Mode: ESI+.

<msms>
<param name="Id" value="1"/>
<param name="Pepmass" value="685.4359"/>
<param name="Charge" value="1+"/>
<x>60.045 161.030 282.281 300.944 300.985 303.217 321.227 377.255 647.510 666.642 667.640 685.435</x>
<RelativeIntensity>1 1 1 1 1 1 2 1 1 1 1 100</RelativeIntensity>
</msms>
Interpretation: Composition C42H63NaO4P+; not identified further. This ion alone may not settle the call. RT 684 s. Energy setting: 40.

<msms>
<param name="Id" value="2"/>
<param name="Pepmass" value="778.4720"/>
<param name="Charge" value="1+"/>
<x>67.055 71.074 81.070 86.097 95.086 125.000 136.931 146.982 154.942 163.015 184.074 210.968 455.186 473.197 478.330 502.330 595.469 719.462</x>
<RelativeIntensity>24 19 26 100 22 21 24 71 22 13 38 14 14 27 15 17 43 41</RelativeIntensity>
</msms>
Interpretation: Small ions: 95.086 C7H11+, 86.097 C5H12N+, 81.070 C6H9+, 67.055 C5H7+. The spectrum may be mixed. RT 686 s. Energy setting: 40.

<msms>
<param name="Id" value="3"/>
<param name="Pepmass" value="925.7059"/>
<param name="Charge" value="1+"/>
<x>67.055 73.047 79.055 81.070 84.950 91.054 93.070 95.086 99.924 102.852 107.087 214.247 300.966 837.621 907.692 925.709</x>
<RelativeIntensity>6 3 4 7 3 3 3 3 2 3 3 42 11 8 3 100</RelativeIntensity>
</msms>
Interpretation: Small ions: 95.086 C7H11+, 93.070 C7H9+, 91.054 C7H7+, 81.070 C6H9+, 79.055 C6H7+, 67.055 C5H7+. RT 685 s. Energy setting: 40.

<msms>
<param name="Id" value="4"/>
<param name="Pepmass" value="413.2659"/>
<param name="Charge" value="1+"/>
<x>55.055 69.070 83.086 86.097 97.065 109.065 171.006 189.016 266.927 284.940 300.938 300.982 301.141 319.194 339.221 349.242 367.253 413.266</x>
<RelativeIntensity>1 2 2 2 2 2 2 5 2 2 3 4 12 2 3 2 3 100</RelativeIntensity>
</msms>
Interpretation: Ranked ion formulas (unconfirmed): C19H39ClN4NaO2+ (61% of fragment height). If right, neutral C19H39ClN4O2, [M+Na]+. Assuming C19H39ClN4NaO2+: main product ions: 339.221 C19H32ClN2O+, 301.141 C11H23ClN4NaO2+, 109.065 C7H9O+, 97.065 C6H9O+, 86.097 C5H12N+, 83.086 C6H11+, 69.070 C5H9+, 55.055 C4H7+. RT 686 s. Energy setting: 40.

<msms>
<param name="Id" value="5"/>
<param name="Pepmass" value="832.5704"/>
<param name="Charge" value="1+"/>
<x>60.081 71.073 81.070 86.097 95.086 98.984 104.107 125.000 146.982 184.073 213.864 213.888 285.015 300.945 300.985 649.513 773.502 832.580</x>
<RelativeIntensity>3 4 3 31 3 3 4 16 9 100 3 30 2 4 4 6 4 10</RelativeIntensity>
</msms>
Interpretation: Tentative composition C44H83NO11P+. RT 685 s. Energy setting: 40.
Peak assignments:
86.097 C5H12N+
104.107 C5H14NO+
125.000 C2H6O4P+
184.073 C5H15NO4P+
773.502 C41H74O11P+ (C3H9N lost)
832.580 C44H83NO11P+ precursor
Structure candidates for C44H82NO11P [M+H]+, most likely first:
p-isopgf2-pc, CCCCCCCCCCCCCCCC(=O)OCC(COP(=O)([O-])OCC[N+](C)(C)C)OC(=O)CCCC=CCC1C(O)CC(O)C1C=CC(O)CCCCC (0.10)
CCCCCCCCCCCCCCCC(=O)OC(COC(=O)CCCCCCC1C(O)CC(=O)C1C=CC(O)CCCCC)COP(=O)([O-])OCC[N+](C)(C)C (0.03)
not listed (0.87)

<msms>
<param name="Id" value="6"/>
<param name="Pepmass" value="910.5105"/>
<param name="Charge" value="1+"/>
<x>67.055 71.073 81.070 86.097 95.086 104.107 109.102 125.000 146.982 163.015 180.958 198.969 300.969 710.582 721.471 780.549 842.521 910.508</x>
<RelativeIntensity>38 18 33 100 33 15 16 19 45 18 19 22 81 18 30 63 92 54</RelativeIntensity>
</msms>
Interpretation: Small ions: 109.102 C8H13+, 104.107 C5H14NO+, 95.086 C7H11+, 86.097 C5H12N+, 81.070 C6H9+, 67.055 C5H7+. RT 686 s. Energy setting: 40.

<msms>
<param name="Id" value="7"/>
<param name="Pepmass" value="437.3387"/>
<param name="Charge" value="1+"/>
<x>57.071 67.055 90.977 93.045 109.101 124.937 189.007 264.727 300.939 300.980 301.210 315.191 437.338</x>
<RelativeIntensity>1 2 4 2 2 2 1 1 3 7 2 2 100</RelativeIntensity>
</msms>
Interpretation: Composition C28H46NaO2+; not identified further. This ion alone may not settle the call. RT 685 s. Energy setting: 40.

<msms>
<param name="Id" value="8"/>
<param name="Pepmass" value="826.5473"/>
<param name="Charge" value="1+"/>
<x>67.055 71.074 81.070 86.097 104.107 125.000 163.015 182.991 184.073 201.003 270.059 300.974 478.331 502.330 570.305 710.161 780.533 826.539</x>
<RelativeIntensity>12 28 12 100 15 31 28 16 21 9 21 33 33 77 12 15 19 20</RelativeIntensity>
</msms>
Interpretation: Small ions: 104.107 C5H14NO+, 86.097 C5H12N+, 81.070 C6H9+, 67.055 C5H7+. RT 686 s. Energy setting: 40.

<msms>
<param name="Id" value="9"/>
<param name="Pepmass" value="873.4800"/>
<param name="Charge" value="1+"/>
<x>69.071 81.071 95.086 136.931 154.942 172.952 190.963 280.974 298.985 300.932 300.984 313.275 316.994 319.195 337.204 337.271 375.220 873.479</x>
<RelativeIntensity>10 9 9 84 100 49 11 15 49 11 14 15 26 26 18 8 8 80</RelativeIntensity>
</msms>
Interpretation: Small ions: 95.086 C7H11+, 81.071 C6H9+, 69.071 C5H9+. RT 686 s. Energy setting: 40.

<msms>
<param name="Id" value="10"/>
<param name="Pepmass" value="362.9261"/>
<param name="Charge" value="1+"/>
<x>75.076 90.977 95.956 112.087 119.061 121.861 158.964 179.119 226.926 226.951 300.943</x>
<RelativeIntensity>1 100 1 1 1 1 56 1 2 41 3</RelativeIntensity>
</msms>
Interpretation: Likely inorganic or metal-containing ion. RT 684 s. Energy setting: 40.

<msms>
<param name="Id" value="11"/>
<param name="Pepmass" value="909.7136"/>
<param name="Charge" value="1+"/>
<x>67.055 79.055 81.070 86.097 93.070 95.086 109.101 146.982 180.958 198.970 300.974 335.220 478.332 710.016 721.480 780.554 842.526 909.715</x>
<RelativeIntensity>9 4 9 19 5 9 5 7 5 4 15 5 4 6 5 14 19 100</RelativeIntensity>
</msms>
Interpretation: Small ions: 109.101 C8H13+, 95.086 C7H11+, 93.070 C7H9+, 86.097 C5H12N+, 81.070 C6H9+, 79.055 C6H7+, 67.055 C5H7+. RT 687 s. Energy setting: 40.

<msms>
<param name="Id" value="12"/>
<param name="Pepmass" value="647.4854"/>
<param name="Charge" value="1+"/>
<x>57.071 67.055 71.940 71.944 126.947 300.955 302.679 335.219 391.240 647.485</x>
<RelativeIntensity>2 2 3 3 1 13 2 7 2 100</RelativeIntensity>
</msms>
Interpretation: Small ions: 67.055 C5H7+, 57.071 C4H9+. RT 686 s. Energy setting: 40.

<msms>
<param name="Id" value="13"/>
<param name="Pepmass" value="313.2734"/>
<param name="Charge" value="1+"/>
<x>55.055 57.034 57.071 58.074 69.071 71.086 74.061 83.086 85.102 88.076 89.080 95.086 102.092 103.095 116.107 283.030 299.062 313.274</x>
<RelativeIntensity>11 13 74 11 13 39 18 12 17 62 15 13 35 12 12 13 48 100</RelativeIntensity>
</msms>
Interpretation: Composition C19H37O3+; not identified further. Possibly formed in the source. The spectrum may be mixed. RT 685 s. Energy setting: 40.

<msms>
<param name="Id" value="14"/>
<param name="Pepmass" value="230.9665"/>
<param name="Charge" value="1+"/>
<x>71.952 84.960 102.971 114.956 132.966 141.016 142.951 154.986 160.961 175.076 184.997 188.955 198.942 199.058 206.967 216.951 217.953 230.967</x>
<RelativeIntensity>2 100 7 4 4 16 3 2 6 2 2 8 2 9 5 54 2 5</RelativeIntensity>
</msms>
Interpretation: Likely inorganic or metal-containing ion. RT 687 s. Energy setting: 40.

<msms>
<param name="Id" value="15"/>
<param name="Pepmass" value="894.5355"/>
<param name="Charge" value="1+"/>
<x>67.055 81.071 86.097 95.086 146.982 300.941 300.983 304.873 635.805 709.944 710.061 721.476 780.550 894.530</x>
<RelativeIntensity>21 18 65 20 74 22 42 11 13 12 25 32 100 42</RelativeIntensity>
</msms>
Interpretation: Small ions: 95.086 C7H11+, 86.097 C5H12N+, 81.071 C6H9+, 67.055 C5H7+. RT 686 s. Energy setting: 40.

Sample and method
Source: Triticum aestivum
Instrument: Thermo Q Exactive HF-X Orbitrap
Sample metadata: extract: 80% methanol; method: positive polarity, C18; material: grain; strain: Zhengmai 7698; chromatography: Reversed phase; Thermo Hypersil GOLD C18 (100 x 2.1mm, 1.9um); cultivar: ZM7698
Data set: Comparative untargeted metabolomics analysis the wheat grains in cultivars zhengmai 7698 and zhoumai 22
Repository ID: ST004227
